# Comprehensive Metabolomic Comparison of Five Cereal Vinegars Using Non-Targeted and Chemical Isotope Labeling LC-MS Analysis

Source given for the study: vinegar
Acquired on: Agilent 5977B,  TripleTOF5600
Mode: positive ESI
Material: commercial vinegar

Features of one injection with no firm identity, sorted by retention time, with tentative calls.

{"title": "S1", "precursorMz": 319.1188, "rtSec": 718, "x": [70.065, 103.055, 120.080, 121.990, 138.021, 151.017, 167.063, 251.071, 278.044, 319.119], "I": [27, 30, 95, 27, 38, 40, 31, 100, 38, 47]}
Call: Small ions: 103.055 C8H7+, 70.065 C4H8N+. Commonly read as 70.065 (proline immonium), though other structures fit.

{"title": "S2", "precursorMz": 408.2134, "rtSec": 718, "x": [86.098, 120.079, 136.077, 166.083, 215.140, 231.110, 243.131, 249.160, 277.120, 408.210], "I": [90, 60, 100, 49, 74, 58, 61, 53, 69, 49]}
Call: Ion formula probably C20H30N3O6+. Estimated probability 0.57.
Structure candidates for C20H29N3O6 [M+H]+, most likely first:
Ile-Glu-Phe, CCC(C)C(N)C(=O)NC(CCC(=O)O)C(=O)NC(Cc1ccccc1)C(=O)O, p=0.20
Glu-Ile-Phe, CCC(C)C(NC(=O)C(N)CCC(=O)O)C(=O)NC(Cc1ccccc1)C(=O)O, p=0.11
Leu-Glu-Phe, CC(C)CC(N)C(=O)NC(CCC(=O)O)C(=O)NC(Cc1ccccc1)C(=O)O, p=0.08
Glu-Leu-Phe, CC(C)CC(NC(=O)C(N)CCC(=O)O)C(=O)NC(Cc1ccccc1)C(=O)O, p=0.04
not listed, p=0.57
Peaks:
86.098 = C5H12N+
136.077 = C8H10NO+
166.083 = C4H12N3O4+
215.140 = C10H19N2O3+
249.160 = C14H21N2O2+
277.120 = C14H17N2O4+
408.210 = precursor

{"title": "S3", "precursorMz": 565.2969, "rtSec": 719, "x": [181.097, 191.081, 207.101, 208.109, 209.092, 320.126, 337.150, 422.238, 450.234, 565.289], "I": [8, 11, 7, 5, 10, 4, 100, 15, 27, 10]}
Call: Ion C26H41N6O8+, likely [M+H]+ of C26H40N6O8; structure open. Estimated probability 0.81.
Structure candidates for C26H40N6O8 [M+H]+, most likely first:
CCC(C)C(NC(=O)C(CCC(N)=O)NC(=O)C1CCCN1C(=O)C1CCC(=O)N1)C(=O)N1CCCC1C(=O)O (in silico), p=0.13
CC(C)CC(NC(=O)C(CCC(N)=O)NC(=O)C1CCCN1C(=O)C1CCC(=O)N1)C(=O)N1CCCC1C(=O)O (in silico), p=0.04
not listed, p=0.83
Peaks:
181.097 = C9H13N2O2+
208.109 = C10H14N3O2+
209.092 = C10H13N2O3+
337.150 = C15H21N4O5+
450.234 = C21H32N5O6+

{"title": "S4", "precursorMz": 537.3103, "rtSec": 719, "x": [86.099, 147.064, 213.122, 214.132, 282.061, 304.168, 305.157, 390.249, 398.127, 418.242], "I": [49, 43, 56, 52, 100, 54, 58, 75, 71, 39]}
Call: No confident match or formula.

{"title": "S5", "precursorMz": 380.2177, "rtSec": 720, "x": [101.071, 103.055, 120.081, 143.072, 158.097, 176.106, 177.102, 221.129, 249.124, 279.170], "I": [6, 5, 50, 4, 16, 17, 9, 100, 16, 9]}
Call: Tentatively Thr-Phe-Leu, CC(C)CC(NC(=O)C(Cc1ccccc1)NC(=O)C(N)C(C)O)C(=O)O or a related isomer (C19H29N3O5, [M+H]+). Estimated probability 0.51.
Structure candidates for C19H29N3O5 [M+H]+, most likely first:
Thr-Phe-Leu, CC(C)CC(NC(=O)C(Cc1ccccc1)NC(=O)C(N)C(C)O)C(=O)O, p=0.22
Thr-Phe-Ile, CCC(C)C(NC(=O)C(Cc1ccccc1)NC(=O)C(N)C(C)O)C(=O)O, p=0.09
not listed, p=0.69
Peaks:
101.071 = C4H9N2O+
103.055 = C8H7+
120.081 = C8H10N+
158.097 = C11H12N+
177.102 = C10H13N2O+
221.129 = C12H17N2O2+
249.124 = C13H17N2O3+
279.170 = C15H23N2O3+

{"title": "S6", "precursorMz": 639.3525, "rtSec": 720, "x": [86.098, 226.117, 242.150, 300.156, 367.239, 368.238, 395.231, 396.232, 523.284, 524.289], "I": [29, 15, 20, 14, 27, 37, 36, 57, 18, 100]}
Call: Ion C29H48N7O9+, likely [M+H]+ of C29H47N7O9; structure open. Likely class: Polypeptides. What was isolated is the M+1 isotope of that ion. Estimated probability 0.86.

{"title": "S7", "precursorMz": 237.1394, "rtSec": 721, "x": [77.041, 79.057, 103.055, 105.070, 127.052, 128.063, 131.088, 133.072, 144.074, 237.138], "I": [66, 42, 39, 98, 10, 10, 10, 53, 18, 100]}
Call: Small ions: 105.070 C8H9+, 103.055 C8H7+.

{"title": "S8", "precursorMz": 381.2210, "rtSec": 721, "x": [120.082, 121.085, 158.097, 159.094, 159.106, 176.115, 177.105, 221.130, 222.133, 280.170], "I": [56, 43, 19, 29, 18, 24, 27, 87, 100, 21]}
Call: Ion C19H30N3O5+, likely [M+H]+ of C19H29N3O5; structure open. Likely class: Polypeptides. What was isolated is the M+1 isotope of that ion. Estimated probability 0.88.

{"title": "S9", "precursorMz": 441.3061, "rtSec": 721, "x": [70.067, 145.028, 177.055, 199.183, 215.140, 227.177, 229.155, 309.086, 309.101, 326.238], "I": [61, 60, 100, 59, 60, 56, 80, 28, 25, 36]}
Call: Ion C22H41N4O5+, likely [M+H]+ of C22H40N4O5; structure open. A better scan would help confirm this. Estimated probability 0.81.
Peaks:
145.028 = C9H5O2+
177.055 = C10H9O3+
215.140 = C10H19N2O3+
227.177 = C12H23N2O2+
229.155 = C11H21N2O3+
326.238 = C21H30N2O+•

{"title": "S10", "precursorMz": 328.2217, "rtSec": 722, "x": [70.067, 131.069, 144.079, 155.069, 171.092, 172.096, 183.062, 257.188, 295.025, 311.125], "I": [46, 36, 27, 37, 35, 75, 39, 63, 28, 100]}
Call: Ion formula probably C16H30N3O4+. A better scan would help confirm this.

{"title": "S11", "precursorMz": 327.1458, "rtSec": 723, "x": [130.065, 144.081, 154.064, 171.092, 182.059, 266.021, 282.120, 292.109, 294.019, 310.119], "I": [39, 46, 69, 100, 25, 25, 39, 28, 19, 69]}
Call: Ion formula probably C17H19N4O3+. Estimated probability 0.63.
Structure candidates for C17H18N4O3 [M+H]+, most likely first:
NC(=O)CCC1NC(=O)C2Cc3c([nH]c4ccccc34)CN2C1=O, p=0.10
not listed, p=0.90
Peaks:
130.065 = C9H8N+
144.081 = C10H10N+
154.064 = C8H10O3+•
171.092 = C11H11N2+
182.059 = C10H6N4+•
292.109 = C17H14N3O2+ (loss of H2O + NH3)
310.119 = C17H16N3O3+ (loss of NH3)

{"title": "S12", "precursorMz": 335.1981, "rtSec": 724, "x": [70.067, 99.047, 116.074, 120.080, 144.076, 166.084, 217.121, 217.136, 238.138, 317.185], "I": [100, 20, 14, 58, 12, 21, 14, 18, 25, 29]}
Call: Ion formula probably C19H23N6+. The call may need more than this one scan. Much of the strong signal is not assigned to this ion.

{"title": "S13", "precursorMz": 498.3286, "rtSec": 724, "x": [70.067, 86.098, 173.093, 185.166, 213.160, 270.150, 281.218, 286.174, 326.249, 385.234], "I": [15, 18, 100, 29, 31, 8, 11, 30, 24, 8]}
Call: Ion C24H44N5O6+, likely [M+H]+ of C24H43N5O6; structure open. Estimated probability 0.82.
Peaks:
86.098 = C5H12N+
173.093 = C7H13N2O3+
185.166 = C10H21N2O+
213.160 = C11H21N2O2+
270.150 = C17H20NO2+
281.218 = C11H29N4O4+
286.174 = C8H24N5O6+
326.249 = C22H32NO+
385.234 = C19H33N2O6+

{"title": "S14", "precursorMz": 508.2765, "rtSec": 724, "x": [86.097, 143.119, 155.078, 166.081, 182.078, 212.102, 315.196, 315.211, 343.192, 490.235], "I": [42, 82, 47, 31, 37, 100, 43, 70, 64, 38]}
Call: Ion formula probably C24H38N5O7+. This ion alone may not settle the call. Estimated probability 0.88.
Peaks:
86.097 = C5H12N+
143.119 = C7H15N2O+
182.078 = C4H12N3O5+
315.196 = C20H27O3+

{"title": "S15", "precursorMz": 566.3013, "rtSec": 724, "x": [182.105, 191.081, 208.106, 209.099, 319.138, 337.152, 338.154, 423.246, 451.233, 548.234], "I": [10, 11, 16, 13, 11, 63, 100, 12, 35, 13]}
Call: Ion formula probably C26H41N6O8+. What was isolated is the M+1 isotope of that ion. Estimated probability 0.67.

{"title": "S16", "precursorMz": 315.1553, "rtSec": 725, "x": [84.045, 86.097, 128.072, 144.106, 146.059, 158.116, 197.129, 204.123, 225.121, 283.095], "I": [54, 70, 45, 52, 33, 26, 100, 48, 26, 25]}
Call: Small ions: 86.097 C5H12N+, 84.045 C4H6NO+. Commonly read as 84.045 (glutamate or glutamine fragment), though other structures fit. Ranked ion formulas (unconfirmed): C14H23N2O6+ (52% of fragment height).

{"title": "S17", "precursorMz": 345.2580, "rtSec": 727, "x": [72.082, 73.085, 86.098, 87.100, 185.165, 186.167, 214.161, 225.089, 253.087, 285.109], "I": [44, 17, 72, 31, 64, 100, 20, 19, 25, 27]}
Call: Small ions: 86.098 C5H12N+, 72.082 C4H10N+. Commonly read as 86.098 (leucine or isoleucine immonium), though other structures fit.

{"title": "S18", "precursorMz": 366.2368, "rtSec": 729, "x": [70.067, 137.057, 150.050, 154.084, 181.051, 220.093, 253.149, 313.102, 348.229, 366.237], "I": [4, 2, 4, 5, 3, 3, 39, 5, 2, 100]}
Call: The ion is C17H33N3NaO4+. This ion alone may not settle the call.

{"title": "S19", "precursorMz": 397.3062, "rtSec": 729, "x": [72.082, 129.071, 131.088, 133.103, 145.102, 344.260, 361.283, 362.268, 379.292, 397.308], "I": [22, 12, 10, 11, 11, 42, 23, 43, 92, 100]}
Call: Ion formula probably C22H41N2O4+. A better scan would help confirm this.

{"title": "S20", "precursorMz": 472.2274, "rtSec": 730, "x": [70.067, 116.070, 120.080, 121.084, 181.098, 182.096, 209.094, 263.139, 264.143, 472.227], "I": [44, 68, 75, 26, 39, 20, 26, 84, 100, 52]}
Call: Small ions: 116.070 C5H10NO2+.

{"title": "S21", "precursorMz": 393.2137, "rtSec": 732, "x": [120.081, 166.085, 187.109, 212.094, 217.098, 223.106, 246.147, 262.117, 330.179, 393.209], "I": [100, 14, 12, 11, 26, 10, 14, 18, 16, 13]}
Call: Ion C19H29N4O5+, likely [M+H]+ of C19H28N4O5; structure open. Estimated probability 0.94.
Structure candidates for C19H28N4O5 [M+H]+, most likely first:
Phe-Asn-Ile, CCC(C)C(NC(=O)C(CC(N)=O)NC(=O)C(N)Cc1ccccc1)C(=O)O, p=0.12
Phe-Asn-Leu, CC(C)CC(NC(=O)C(CC(N)=O)NC(=O)C(N)Cc1ccccc1)C(=O)O, p=0.04
not listed, p=0.84
Peaks:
120.081 = C8H10N+
166.085 = C7H10N4O+•
187.109 = C8H15N2O3+
212.094 = C10H14NO4+
217.098 = C12H13N2O2+
223.106 = C6H15N4O5+

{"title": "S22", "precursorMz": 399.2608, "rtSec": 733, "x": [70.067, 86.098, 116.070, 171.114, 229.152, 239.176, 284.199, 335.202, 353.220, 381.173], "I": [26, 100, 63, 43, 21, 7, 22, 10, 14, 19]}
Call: Tentatively Ile-Gly-Leu-Pro, CCC(C)C(N)C(=O)NCC(=O)NC(CC(C)C)C(=O)N1CCCC1C(=O)O or a related isomer (C19H34N4O5, [M+H]+). Estimated probability 0.51.
Peaks:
86.098 = C5H12N+
116.070 = C5H10NO2+
171.114 = C8H15N2O2+
239.176 = C13H23N2O2+
284.199 = C14H26N3O3+
353.220 = C17H29N4O4+ (loss of C2H6O)

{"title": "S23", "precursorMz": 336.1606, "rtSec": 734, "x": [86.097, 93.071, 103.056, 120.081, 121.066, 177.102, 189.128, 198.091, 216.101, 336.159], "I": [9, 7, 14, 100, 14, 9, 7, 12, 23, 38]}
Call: Small ions: 121.066 C8H9O+, 120.081 C8H10N+, 93.071 C7H9+, 86.097 C5H12N+. Commonly read as 120.081 (phenylalanine immonium), though other structures fit.

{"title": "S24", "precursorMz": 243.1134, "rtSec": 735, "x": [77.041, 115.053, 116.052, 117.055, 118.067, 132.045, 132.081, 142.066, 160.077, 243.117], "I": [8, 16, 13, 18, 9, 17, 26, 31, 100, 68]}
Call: Ranked ion formulas (unconfirmed): C14H15N2O2+ (51% of fragment height). Under C14H15N2O2+: fragments: 160.077 C10H10NO+, 142.066 C10H8N+, 132.081 C9H10N+, 132.045 C8H6NO+.

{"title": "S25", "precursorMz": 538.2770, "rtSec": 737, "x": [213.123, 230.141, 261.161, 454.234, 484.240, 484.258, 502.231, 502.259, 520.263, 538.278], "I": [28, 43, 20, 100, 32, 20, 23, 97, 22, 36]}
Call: Neutral losses: 2 H2O to 502.259. Ranked ion formulas (unconfirmed): C26H40N3O9+ (79% of fragment height).

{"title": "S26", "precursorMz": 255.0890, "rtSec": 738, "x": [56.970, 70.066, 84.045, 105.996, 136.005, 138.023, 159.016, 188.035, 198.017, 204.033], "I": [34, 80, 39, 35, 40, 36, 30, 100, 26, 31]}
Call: Small ions: 84.045 C4H6NO+, 70.066 C4H8N+. Commonly read as 84.045 (glutamate or glutamine fragment), 70.066 (proline immonium), though other structures fit.

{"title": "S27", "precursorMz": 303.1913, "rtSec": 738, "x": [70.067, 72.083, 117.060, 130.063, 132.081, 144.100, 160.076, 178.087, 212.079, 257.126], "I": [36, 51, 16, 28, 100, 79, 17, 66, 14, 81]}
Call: The ion is C14H27N2O5+. A better scan would help confirm this. Much of the strong signal is not assigned to this ion.

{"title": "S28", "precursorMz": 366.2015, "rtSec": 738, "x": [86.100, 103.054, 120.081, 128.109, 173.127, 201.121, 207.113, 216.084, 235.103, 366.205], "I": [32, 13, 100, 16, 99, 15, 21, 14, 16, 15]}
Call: The ion is C18H28N3O5+. A better scan would help confirm this.

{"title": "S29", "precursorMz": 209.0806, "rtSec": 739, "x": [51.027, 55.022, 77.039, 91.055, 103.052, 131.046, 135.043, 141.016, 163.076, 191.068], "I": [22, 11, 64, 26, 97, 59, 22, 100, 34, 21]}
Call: Ion formula probably C11H13O4+. The call may need more than this one scan. Much of the strong signal is not assigned to this ion.

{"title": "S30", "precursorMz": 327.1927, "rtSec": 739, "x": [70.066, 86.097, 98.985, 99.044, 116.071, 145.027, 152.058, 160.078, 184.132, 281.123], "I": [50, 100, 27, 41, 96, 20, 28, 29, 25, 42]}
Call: Ion C16H27N2O5+, likely [M+H]+ of C16H26N2O5; structure open. A better scan would help confirm this. Estimated probability 0.85.
Peaks:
70.066 = C4H8N+
86.097 = C5H12N+
99.044 = C5H7O2+
116.071 = C5H10NO2+
152.058 = C7H8N2O2+•
